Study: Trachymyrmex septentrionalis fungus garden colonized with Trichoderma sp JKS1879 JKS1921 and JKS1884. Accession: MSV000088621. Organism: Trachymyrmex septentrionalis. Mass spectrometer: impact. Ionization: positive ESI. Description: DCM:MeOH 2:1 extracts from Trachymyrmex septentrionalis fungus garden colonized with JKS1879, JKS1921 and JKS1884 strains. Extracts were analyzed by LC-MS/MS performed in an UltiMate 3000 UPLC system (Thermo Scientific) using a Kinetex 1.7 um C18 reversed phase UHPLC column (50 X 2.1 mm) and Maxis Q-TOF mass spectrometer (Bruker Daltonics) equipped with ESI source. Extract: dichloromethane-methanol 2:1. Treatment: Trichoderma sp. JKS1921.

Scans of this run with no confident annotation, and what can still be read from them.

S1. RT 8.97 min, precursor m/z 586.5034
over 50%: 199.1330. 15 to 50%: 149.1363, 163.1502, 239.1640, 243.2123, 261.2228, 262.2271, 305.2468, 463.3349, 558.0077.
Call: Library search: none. No formula scored well. Low-mass fragments fit 163.1502 C12H19+.

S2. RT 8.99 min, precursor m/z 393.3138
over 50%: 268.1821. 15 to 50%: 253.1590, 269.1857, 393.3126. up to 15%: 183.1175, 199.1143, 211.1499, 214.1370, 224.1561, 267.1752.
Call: Best ion formula, uncertain: C28H41O+. This scan alone may not settle the call.
Ranked candidates: Ergosta-4,6,8(14),22-tetraen-3-one, CC(C)C(C)C=CC(C)C1CCC2=C3C=CC4=CC(=O)CCC4(C)C3CCC21C as [M+H]+ 0.18; Ergosterol peroxide, CC(C)C(C)C=CC(C)C1CCC2C1(C)CCC1C23C=CC2(CC(O)CCC12C)OO3 as [M+H-2H2O]+ 0.15; other 0.67

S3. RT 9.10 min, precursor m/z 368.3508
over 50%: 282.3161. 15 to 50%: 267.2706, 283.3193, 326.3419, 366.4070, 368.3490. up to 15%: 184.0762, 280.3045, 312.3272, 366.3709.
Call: The ion is C23H46NO2+. This scan alone may not settle the call.

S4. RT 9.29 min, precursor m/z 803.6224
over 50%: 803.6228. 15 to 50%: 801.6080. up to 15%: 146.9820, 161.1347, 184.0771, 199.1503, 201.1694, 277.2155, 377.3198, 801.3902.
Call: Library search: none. No formula scored well.

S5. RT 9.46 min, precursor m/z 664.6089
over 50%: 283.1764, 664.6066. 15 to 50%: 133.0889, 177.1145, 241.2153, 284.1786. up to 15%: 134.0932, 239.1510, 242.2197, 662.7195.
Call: Best ion formula, uncertain: C38H82NO7+.

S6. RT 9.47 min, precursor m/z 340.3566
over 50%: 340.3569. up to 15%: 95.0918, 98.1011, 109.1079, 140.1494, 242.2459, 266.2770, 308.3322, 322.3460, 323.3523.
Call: Ion C22H46NO+, likely [M+H]+ of C22H45NO; structure open.
Ranked candidates for C22H45NO [M+H]+: 2-[[(Z)-icos-11-enyl]amino]ethanol, CCCCCCCCC=CCCCCCCCCCCNCCO 0.28; 3-(nonadec-1-enylamino)propan-1-ol, CCCCCCCCCCCCCCCCCC=CNCCCO 0.06; CCCCCCCCCCCCCCCCC1CCC(O)C(C)N1 (in silico) 0.03; other 0.63

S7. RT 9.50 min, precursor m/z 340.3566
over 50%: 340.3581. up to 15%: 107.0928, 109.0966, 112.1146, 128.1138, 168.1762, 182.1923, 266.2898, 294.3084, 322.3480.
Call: The ion is C22H46NO+.

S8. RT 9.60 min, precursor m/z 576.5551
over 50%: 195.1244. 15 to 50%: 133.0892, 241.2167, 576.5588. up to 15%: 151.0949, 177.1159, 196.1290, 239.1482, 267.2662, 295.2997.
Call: Ion C34H74NO5+, likely [M+NH4]+ of C34H70O5; structure open.
Ranked candidates for C34H70O5 [M+NH4]+: CCCCCCCCCCCCCCCCCCCCCCCCCCOCCOCCOCCOCCO (in silico) 0.15; CCCCCCCCCCCCCOCCOCCOCCOCCOCCCCCCCCCCCCC 0.05; other 0.80

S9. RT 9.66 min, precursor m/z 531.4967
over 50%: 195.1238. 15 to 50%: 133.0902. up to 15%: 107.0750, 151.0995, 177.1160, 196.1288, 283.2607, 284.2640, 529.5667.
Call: Best ion formula, uncertain: C32H67O5+. This ion alone may not settle the call.

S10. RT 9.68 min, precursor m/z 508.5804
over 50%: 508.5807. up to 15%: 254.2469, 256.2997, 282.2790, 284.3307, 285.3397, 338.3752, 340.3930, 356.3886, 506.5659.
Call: Best ion formula, uncertain: C35H74N+. This scan alone may not settle the call.

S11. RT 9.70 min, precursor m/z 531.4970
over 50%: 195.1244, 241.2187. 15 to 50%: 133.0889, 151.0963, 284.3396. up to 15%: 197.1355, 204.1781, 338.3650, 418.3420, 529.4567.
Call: Best ion formula, uncertain: C32H67O5+. This ion alone may not settle the call.

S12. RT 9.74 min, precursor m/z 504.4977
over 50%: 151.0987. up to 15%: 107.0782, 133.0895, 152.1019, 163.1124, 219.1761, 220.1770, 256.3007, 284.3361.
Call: The ion is C30H66NO4+.

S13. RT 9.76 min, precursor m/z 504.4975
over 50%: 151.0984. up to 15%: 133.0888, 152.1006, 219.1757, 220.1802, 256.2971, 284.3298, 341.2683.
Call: [M+NH4]+ of C30H62O4; probably 2-[2-(2-tetracosoxyethoxy)ethoxy]ethanol, CCCCCCCCCCCCCCCCCCCCCCCCOCCOCCOCCO or a near isomer.
Ranked candidates for C30H62O4 [M+NH4]+: 2-[2-(2-tetracosoxyethoxy)ethoxy]ethanol, CCCCCCCCCCCCCCCCCCCCCCCCOCCOCCOCCO 0.72; 1-[2-[2-(2-dodecoxyethoxy)ethoxy]ethoxy]dodecane, CCCCCCCCCCCCOCCOCCOCCOCCCCCCCCCCCC 0.04; other 0.24

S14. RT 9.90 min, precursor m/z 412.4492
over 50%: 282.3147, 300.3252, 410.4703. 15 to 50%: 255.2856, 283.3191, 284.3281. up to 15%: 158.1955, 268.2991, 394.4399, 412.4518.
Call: The ion is C27H58NO+. This scan alone may not settle the call.

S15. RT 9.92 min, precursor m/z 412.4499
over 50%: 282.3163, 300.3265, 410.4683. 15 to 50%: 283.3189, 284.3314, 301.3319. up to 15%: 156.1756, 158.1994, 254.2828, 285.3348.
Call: The ion is C27H58NO+. This scan alone may not settle the call.

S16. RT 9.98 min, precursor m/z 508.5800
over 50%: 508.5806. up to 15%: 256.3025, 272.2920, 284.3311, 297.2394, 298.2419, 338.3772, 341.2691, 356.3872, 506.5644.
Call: The ion is C35H74N+.

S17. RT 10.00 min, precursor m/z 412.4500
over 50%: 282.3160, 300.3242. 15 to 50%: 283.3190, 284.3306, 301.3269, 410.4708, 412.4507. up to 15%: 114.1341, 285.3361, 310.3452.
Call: Best ion formula, uncertain: C27H58NO+. This scan alone may not settle the call.

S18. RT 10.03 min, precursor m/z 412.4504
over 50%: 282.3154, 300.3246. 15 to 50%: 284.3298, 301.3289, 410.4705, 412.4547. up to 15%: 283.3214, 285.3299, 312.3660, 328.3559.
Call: Best ion formula, uncertain: C27H58NO+. This scan alone may not settle the call.

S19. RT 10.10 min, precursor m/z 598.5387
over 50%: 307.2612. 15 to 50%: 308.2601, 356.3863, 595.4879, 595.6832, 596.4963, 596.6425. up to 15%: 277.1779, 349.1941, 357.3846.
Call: The ion is C36H72NO5+. This scan alone may not settle the call.

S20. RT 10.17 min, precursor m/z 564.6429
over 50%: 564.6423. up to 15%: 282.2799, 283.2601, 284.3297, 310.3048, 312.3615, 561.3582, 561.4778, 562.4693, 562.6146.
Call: Best ion formula, uncertain: C39H82N+.

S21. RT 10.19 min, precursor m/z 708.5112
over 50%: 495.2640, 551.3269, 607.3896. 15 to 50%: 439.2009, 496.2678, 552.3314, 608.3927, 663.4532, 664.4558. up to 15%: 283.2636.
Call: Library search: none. Formula candidates: C37H75NO9P+ (85% of fragment height).

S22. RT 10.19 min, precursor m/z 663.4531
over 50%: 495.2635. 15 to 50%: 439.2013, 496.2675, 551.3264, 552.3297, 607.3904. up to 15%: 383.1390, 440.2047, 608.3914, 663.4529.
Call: Best ion formula, uncertain: C42H64O4P+. This ion alone may not settle the call.

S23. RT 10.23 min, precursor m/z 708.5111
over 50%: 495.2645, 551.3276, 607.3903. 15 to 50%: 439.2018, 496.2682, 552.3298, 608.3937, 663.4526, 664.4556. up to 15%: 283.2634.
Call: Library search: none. Formula candidates: C37H75NO9P+ (88% of fragment height).

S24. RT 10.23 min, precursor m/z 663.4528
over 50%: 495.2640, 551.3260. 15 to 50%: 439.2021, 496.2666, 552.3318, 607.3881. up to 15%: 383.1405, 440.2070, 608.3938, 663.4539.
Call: Best ion formula, uncertain: C42H64O4P+. This ion alone may not settle the call.

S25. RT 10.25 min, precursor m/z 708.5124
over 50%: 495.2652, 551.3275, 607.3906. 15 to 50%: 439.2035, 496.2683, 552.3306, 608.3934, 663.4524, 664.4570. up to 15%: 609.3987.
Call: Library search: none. Formula candidates: C37H75NO9P+ (84% of fragment height).

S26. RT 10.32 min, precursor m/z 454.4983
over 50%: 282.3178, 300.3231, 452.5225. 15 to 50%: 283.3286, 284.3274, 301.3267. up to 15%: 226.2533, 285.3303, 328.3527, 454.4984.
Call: The ion is C30H64NO+. This scan alone may not settle the call. Much of the strong signal is not assigned to this ion.

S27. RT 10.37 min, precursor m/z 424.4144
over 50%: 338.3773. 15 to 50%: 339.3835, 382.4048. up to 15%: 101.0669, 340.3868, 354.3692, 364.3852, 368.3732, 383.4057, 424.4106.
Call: Best ion formula, uncertain: C27H54NO2+. This scan alone may not settle the call.

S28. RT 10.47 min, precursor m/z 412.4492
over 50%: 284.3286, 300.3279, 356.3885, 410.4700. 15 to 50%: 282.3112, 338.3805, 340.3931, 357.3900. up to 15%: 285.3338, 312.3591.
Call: Best ion formula, uncertain: C27H58NO+. This scan alone may not settle the call.

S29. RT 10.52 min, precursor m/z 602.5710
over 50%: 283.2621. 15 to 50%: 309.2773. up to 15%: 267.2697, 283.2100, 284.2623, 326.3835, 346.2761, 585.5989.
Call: Best ion formula, uncertain: C36H76NO5+. This scan alone may not settle the call.

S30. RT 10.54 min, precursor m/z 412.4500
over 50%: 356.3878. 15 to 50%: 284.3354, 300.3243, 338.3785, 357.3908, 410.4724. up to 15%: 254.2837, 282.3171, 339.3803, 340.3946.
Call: Best ion formula, uncertain: C27H58NO+. This scan alone may not settle the call.
Ranked candidates for C27H58NO [M]+: 2-hydroxypropyl(trioctyl)azanium, CCCCCCCC[N+](CCCCCCCC)(CCCCCCCC)CC(C)O 0.10; other 0.90

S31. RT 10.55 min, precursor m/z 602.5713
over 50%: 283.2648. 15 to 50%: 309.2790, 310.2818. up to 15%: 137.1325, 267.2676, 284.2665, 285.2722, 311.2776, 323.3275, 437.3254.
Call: Best ion formula, uncertain: C36H76NO5+. This scan alone may not settle the call.
Ranked candidates for C36H72O5 [M+NH4]+: 2-[2-(2-tetradecoxyethoxy)ethoxy]ethyl hexadecanoate, CCCCCCCCCCCCCCCC(=O)OCCOCCOCCOCCCCCCCCCCCCCC 0.26; 9,10-dihydroxyoctadecyl 12-hydroxyoctadecanoate, CCCCCCCCC(O)C(O)CCCCCCCCOC(=O)CCCCCCCCCCC(O)CCCCCC 0.05; other 0.69

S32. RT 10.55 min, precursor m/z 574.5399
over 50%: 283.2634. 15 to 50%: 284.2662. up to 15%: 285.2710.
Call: Tentatively 2-[2-(2-dodecoxyethoxy)ethoxy]ethyl hexadecanoate, CCCCCCCCCCCCCCCC(=O)OCCOCCOCCOCCCCCCCCCCCC or a related isomer (C34H68O5, [M+NH4]+).
Ranked candidates for C34H68O5 [M+NH4]+: 2-[2-(2-dodecoxyethoxy)ethoxy]ethyl hexadecanoate, CCCCCCCCCCCCCCCC(=O)OCCOCCOCCOCCCCCCCCCCCC 0.52; tetradecyl 4-[2-(2-dodecoxyethoxy)ethoxy]butanoate, CCCCCCCCCCCCCCOC(=O)CCCOCCOCCOCCCCCCCCCCCC 0.03; other 0.45

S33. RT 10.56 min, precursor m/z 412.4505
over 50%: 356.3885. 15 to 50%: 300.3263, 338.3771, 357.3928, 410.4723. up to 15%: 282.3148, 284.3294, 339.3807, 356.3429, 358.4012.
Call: Best ion formula, uncertain: C27H58NO+. This scan alone may not settle the call.
Ranked candidates for C27H58NO [M]+: 2-hydroxypropyl(trioctyl)azanium, CCCCCCCC[N+](CCCCCCCC)(CCCCCCCC)CC(C)O 0.10; other 0.90

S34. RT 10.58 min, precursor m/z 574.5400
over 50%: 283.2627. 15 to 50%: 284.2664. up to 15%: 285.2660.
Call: Tentatively 2-[2-(2-dodecoxyethoxy)ethoxy]ethyl hexadecanoate, CCCCCCCCCCCCCCCC(=O)OCCOCCOCCOCCCCCCCCCCCC or a related isomer (C34H68O5, [M+NH4]+). Likely class: Fatty Acyls.
Ranked candidates for C34H68O5 [M+NH4]+: 2-[2-(2-dodecoxyethoxy)ethoxy]ethyl hexadecanoate, CCCCCCCCCCCCCCCC(=O)OCCOCCOCCOCCCCCCCCCCCC 0.52; tetradecyl 4-[2-(2-dodecoxyethoxy)ethoxy]butanoate, CCCCCCCCCCCCCCOC(=O)CCCOCCOCCOCCCCCCCCCCCC 0.03; other 0.45
